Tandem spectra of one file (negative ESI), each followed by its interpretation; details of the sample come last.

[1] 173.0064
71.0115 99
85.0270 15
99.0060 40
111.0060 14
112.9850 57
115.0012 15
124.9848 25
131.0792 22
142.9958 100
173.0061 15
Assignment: Losses from the precursor: CH2O to 142.9958, C2H4O2 to 112.9850, C2H2O3 to 99.0060. No confident formula. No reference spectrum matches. Energy setting: 30.

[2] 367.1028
96.8570 47
96.8640 32
134.0349 43 C8H6O2-•
193.0479 100 C10H9O4-
Assignment: [M-H]- of C17H20O9; probably 3-O-Feruloylquinic acid, COc1cc(C=CC(=O)OC2CC(O)(C(=O)O)CC(O)C2O)ccc1O or a near isomer. (p = 0.81). Energy setting: 30.
Candidates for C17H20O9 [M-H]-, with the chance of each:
  3-O-Feruloylquinic acid, COc1cc(C=CC(=O)OC2CC(O)(C(=O)O)CC(O)C2O)ccc1O 44%
  COc1ccc(C=CC(=O)OC2CC(O)(C(=O)O)CC(O)C2O)cc1O 16%
  COc1cc(C=CC(=O)OC2CCC(O)(O)C(O)(C(=O)O)C2)ccc1O 7%
  COc1cc(C=CC(=O)OC2CC(O)(OC=O)CC(O)C2O)ccc1O 5%
  other 28%

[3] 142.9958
71.0113 100 CH2F3- (C2O3 lost)
85.0270 63
87.0062 60 CH2F3O- (C2O2 lost)
142.9954 83 C3H2F3O3- precursor
Assignment: Ion formula probably C3H2F3O3-. A better scan would help confirm this. (p = 0.70). Energy setting: 30.

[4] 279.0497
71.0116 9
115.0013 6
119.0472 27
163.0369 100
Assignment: Ion formula probably C13H11O7-. A better scan would help confirm this. Much of the strong signal is not assigned to this ion. Energy setting: 30.

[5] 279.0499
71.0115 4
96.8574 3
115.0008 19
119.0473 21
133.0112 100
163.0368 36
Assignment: Ion formula probably C13H11O7-. A better scan would help confirm this. Much of the strong signal is not assigned to this ion. Energy setting: 30.

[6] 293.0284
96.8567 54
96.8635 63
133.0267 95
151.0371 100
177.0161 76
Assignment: Ion formula probably C13H9O8-. This spectrum alone may not be enough to confirm it. Much of the strong signal is not assigned to this ion. Energy setting: 30.

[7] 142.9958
71.0115 52 CH2F3- (C2O3 lost)
72.9156 27
96.8588 50
124.9852 36 C3F3O2- (H2O lost)
142.9955 100 C3H2F3O3- precursor
Assignment: Ion formula probably C3H2F3O3-. (p = 0.73). Energy setting: 30.

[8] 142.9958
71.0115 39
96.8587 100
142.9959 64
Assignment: Ion formula probably C3H2F3O3-. A better scan would help confirm this. Energy setting: 30.

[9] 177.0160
133.0261 29 C6H4F3- (CO2 lost)
134.0287 2
137.0212 2
141.0177 2
143.0224 2
177.0163 100 C7H4F3O2- precursor
Assignment: C7H4F3O2-; most likely C7H5F3O2 as [M-H]-. No structure assigned. A better scan would help confirm this. (p = 0.84).

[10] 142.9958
71.0114 71 CH2F3- (C2O3 lost)
85.0269 49
87.0061 35 CH2F3O- (C2O2 lost)
96.8600 39
112.9857 32
124.9854 39 C3F3O2- (H2O lost)
142.9956 100 C3H2F3O3- precursor
Assignment: Ion formula probably C3H2F3O3-. A better scan would help confirm this. (p = 0.71). Energy setting: 30.

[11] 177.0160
92.9927 8
105.0316 6
133.0265 25 C6H4F3- (CO2 lost)
177.0161 100 C7H4F3O2- precursor
Assignment: C7H4F3O2-; most likely C7H5F3O2 as [M-H]-. No structure assigned. (p = 0.90). Energy setting: 30.

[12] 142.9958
71.0114 41 CH2F3- (C2O3 lost)
96.8597 47
124.9846 40 C3F3O2- (H2O lost)
142.9957 100 C3H2F3O3- precursor
Assignment: Ion formula probably C3H2F3O3-. (p = 0.73). Energy setting: 30.

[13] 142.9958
71.0117 46 CH2F3- (C2O3 lost)
85.0268 36
87.0064 25 CH2F3O- (C2O2 lost)
96.8616 22
112.9855 29 C2F3O2- (CH2O lost)
124.9851 45 C3F3O2- (H2O lost)
142.9957 100 C3H2F3O3- precursor
Assignment: Ion formula probably C3H2F3O3-. A better scan would help confirm this. (p = 0.71). Energy setting: 30.

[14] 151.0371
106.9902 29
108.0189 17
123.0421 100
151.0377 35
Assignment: Ion formula probably C4H3N6O-. (p = 0.68). Energy setting: 30.

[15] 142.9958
71.0116 57 CH2F3- (C2O3 lost)
85.0270 31
87.0063 20 CH2F3O- (C2O2 lost)
112.9850 32 C2F3O2- (CH2O lost)
124.9851 39 C3F3O2- (H2O lost)
142.9958 100 C3H2F3O3- precursor
Assignment: Ion formula probably C3H2F3O3-. A better scan would help confirm this. (p = 0.70). Energy setting: 30.
